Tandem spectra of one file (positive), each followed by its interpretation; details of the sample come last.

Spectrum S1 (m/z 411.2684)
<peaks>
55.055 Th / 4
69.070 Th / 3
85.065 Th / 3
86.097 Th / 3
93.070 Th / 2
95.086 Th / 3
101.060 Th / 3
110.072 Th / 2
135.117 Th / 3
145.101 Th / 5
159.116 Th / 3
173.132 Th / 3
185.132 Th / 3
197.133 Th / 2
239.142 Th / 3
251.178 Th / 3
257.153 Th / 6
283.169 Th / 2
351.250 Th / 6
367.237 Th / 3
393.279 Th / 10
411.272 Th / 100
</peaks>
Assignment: By mass alone: 173.132 C13H17+, 145.101 C11H13+, 135.117 C10H15+, 110.072 C5H8N3+, 101.060 C5H9O2+, 95.086 C7H11+, 93.070 C7H9+, 86.097 C5H12N+, 85.065 C5H9O+, 69.070 C5H9+. Retention time: 4.1 min.

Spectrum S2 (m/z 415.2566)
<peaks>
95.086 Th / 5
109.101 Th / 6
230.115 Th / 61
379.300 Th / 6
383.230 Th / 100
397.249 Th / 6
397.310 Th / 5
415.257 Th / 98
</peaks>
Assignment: Mass differences fit CH4O to 383.230. By mass alone: 109.101 C8H13+. Formula candidates: C22H36N2NaO4+ (score 0.16, explains 76%). Retention time: 4.1 min.

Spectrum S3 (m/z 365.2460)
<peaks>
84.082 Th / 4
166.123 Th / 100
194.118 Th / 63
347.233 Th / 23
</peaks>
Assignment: Ion formula probably C23H34NaO2+. Another ion of the same compound would help confirm this. Much of the strong signal is not assigned to this ion. Retention time: 4.1 min.

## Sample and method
Organism or sample type: Homo sapiens
Mass spectrometer: Q Exactive
Sample metadata: material: feces; clinical group: rheumatoid arthritis; treatment: anti-inflammatory diet; time: visit T3; extract: methanol-water (1:1); method: C18 reverse phase, ESI positive, Q Exactive
Data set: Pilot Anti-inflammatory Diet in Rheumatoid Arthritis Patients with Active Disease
